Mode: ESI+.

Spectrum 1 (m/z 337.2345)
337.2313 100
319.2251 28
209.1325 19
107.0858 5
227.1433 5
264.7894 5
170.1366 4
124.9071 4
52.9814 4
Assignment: Neutral losses: H2O to 319.2251. Fragments with one fitting formula: 107.0858 C8H11+. No formula scored well. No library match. RT = 4.9 min

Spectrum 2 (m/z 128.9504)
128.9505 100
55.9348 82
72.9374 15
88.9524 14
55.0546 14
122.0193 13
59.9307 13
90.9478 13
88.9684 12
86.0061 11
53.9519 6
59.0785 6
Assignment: Reads as inorganic or metal-containing ion. Confidence 0.80. RT = 4.9 min

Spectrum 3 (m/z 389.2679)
389.2682 100 precursor
353.2465 32 C24H33O2+
335.2350 20 C24H31O+
371.2578 19 C24H35O3+
145.1006 17 C11H13+
159.1170 14 C12H15+
95.0854 12 C7H11+
175.1116 11 C12H15O+
157.1010 11 C12H13+
147.1166 11 C11H15+
131.0854 9 C10H11+
213.1633 9 C16H21+
121.1007 9 C9H13+
133.1006 8 C10H13+
107.0853 8 C8H11+
171.1167 8 C13H15+
143.0852 8 C11H11+
135.1169 8 C10H15+
Assignment: Likely CC(CCC(=O)O)C1CCC2C3C(O)C(O)C4CC(O)CCC4(C)C3CC(O)C12C or a close isomer (C24H40O6, [M+H-2H2O]+). Likely class: Steroids and steroid derivatives. Confidence 0.80. RT = 4.9 min.
Chance of each structure: 3beta,7alpha,12alpha-Trihydroxychol-5-en-24-oic Acid, CC(CCC(=O)O)C1CCC2C3C(O)C=C4CC(O)CCC4(C)C3CC(O)C12C as [M+H-H2O]+ (11%); CC(CCC(=O)O)C1CCC2C3C(O)C(O)C4CC(O)CCC4(C)C3CC(O)C12C as [M+H-2H2O]+ (5%); CC(CCC(=O)O)C1CCC2C3C(=O)C(O)C4CC(O)CCC4(C)C3CCC12C as [M+H-H2O]+ (4%); none of these (80%)

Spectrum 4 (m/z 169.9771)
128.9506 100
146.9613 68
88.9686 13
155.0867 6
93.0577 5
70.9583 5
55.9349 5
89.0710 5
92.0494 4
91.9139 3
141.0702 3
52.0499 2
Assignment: Reads as inorganic or metal-containing ion. Confidence 0.80. RT = 4.9 min

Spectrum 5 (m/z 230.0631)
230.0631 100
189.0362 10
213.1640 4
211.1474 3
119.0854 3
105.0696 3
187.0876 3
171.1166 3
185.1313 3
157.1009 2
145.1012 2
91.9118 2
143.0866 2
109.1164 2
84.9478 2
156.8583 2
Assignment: Fragments with one fitting formula: 105.0696 C8H9+. No formula scored well. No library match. RT = 4.9 min

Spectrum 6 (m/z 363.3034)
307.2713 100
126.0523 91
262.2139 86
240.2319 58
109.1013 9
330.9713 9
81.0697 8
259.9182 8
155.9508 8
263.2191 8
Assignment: Best ion formula, uncertain: C27H39+. This scan alone may not settle the call. Some main peaks are unassigned, so the spectrum may be mixed. RT = 4.9 min

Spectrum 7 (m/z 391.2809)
355.2625 100 C24H35O2+
159.1168 31 C12H15+
145.1012 29 C11H13+
133.1006 26 C10H13+
185.1322 26 C14H17+
95.0852 25 C7H11+
187.1481 22 C14H19+
147.1168 22 C11H15+
373.2776 21
161.1321 18 C12H17+
119.0853 18 C9H11+
105.0699 17 C8H9+
107.0854 16 C8H11+
337.2518 16 C24H33O+
173.1325 15 C13H17+
109.1011 14 C8H13+
213.1644 13 C16H21+
175.1484 13 C13H19+
Assignment: Best ion formula, uncertain: C24H39O4+. Confidence 0.80. RT = 4.9 min

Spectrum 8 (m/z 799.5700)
355.2629 100 C24H35O2+
373.2725 48 C24H37O3+
356.2668 11
374.2794 7
159.1165 4 C12H15+
245.1529 4 C16H21O2+
213.1639 3
105.0700 3
319.2423 3
107.0854 3
145.1014 3
261.1834 2
337.2528 2
211.1479 2
147.1166 2
91.9114 2
85.0185 2
Assignment: Best ion formula, uncertain: C48H79O9+. Another ion of the same compound would help confirm this. Confidence 0.56. RT = 4.9 min

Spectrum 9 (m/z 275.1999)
275.2004 100 precursor
257.1517 43
133.1011 29 C10H13+
145.1013 25 C11H13+
147.1162 22 C11H15+
229.1586 15 C16H21O+
119.0853 14 C9H11+
211.1485 13 C16H19+
201.1635 12 C15H21+
159.1171 11 C12H15+
187.1487 11 C14H19+
93.0698 11 C7H9+
105.0698 10 C8H9+
257.1911 9
95.0856 8 C7H11+
79.0541 8 C6H7+
161.1330 7 C12H17+
113.1007 7
Assignment: Composition C18H27O2+; not identified further. Confidence 1.00. RT = 5.0 min

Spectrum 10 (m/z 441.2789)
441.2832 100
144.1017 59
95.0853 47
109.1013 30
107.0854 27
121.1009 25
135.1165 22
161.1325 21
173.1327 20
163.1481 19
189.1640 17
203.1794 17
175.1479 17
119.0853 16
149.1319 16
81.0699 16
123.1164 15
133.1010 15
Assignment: Best ion formula, uncertain: C20H43NO7P+. What was isolated is the M+1 isotope of that ion. Confidence 0.58. RT = 5.0 min

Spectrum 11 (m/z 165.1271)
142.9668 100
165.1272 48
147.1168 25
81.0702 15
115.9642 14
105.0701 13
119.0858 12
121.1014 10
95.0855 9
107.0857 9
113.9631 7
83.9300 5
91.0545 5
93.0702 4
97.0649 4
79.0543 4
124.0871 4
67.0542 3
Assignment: Composition C11H17O+; not identified further. RT = 5.0 min

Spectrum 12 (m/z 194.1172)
194.1172 100 precursor
135.0439 65 C8H7O2+
58.0655 21 C3H8N+
71.9520 7
111.9681 6
107.0487 5 C7H7O+
136.0472 2
130.9889 2
81.0698 2
175.1480 2
107.0852 2
148.9772 2
112.9783 1
112.9664 1
Assignment: [M]+ of C11H16NO2; a weak lead is (4-carboxyphenyl)methyl-trimethylazanium, C[N+](C)(C)Cc1ccc(C(=O)O)cc1 or something close to it. Confidence 0.52. RT = 5.1 min.
Chance of each structure for C11H16NO2 [M]+: (4-carboxyphenyl)methyl-trimethylazanium, C[N+](C)(C)Cc1ccc(C(=O)O)cc1 (49%); (3-carboxyphenyl)methyl-trimethylazanium, C[N+](C)(C)Cc1cccc(C(=O)O)c1 (6%); none of these (45%)

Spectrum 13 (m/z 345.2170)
285.1954 100 C18H25N2O+
345.2162 93 precursor
284.2000 32 C19H26NO+
147.0550 28 C8H7N2O+
146.0599 21 C9H8NO+
219.0765 14 C11H11N2O3+
206.0685 13 C10H10N2O3+•
205.0600 9 C10H9N2O3+
172.0385 9 C10H6NO2+
207.0757 8 C10H11N2O3+
161.0704 8 C9H9N2O+
286.1978 7
184.0752 7 C12H10NO+
216.0646 6 C12H10NO3+
162.0546 4 C9H8NO2+
Assignment: Ion C20H29N2O3+, likely [M+H]+ of C20H28N2O3; structure open. Confidence 0.86. RT = 5.1 min

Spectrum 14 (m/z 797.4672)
141.0180 100 C6H5O4+
423.3625 50 C30H47O+
203.1792 37 C15H23+
441.3711 35 C30H49O2+
95.0854 31 C7H11+
85.0283 25 C4H5O2+
177.1635 24 C13H21+
109.1012 23 C8H13+
135.1171 21 C10H15+
217.1961 21
159.0291 21 C6H7O5+
91.0392 20 C3H7O3+
163.0607 19 C6H11O5+
189.1643 19 C14H21+
121.1015 18 C9H13+
163.1490 17
145.0500 17 C6H9O4+
201.1646 16
Assignment: [M+H]+ of C42H68O14; a weak lead is Soyasaponin III, CC1(C)CC(O)C2(C)CCC3(C)C(=CCC4C5(C)CCC(OC6OC(C(=O)O)C(O)C(O)C6OC6OC(CO)C(O)C(O)C6O)C(C)(CO)C5CCC43C)C2C1 or something close to it. Confidence 0.52. RT = 5.1 min.
Chance of each structure for C42H68O14 [M+H]+: Soyasaponin III, CC1(C)CC(O)C2(C)CCC3(C)C(=CCC4C5(C)CCC(OC6OC(C(=O)O)C(O)C(O)C6OC6OC(CO)C(O)C(O)C6O)C(C)(CO)C5CCC43C)C2C1 (29%); none of these (71%)

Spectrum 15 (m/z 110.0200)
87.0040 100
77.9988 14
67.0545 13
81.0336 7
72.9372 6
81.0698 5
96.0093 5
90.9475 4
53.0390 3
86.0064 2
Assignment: No formula scored well. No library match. RT = 5.1 min

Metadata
Sample origin: Mus musculus
Mass spectrometer: Q Exactive
Preparation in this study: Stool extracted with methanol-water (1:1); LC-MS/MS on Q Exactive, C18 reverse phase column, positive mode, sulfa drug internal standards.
Run details: time: pre sleep deprivation; material: stool; extract: methanol-water (1:1); treatment: BBS (control); latitude and longitude as deposited: 42.06 N, 87.67 W; method: C18 reverse phase, positive mode, Q Exactive; strain: C57BL/6N; sleep: ad libitum
Study: ONR Primary - Stool
Tags: sleep, GNPS, ONR, Stool, Metabolomics
MassIVE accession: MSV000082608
